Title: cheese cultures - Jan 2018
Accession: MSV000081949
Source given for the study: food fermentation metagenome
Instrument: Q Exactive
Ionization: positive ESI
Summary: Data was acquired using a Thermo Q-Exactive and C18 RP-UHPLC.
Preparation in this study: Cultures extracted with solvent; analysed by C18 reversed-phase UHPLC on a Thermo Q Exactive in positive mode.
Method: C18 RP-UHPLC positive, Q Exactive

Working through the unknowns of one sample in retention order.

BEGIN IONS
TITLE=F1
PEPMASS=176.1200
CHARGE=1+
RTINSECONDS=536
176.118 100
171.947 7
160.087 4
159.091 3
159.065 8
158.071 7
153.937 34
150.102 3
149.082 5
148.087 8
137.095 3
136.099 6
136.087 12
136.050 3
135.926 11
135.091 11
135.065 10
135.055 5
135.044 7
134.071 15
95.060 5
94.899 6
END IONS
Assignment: No formula scored well. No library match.

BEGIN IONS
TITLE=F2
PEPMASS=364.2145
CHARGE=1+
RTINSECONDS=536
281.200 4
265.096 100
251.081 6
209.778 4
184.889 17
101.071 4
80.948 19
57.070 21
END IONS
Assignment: No formula scored well. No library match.

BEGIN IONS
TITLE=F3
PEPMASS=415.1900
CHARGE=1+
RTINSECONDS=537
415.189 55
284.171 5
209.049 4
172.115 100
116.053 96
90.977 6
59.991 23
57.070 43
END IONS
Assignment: Ion formula probably C18H36N2NaOS3+. Another ion of the same compound would help confirm this.
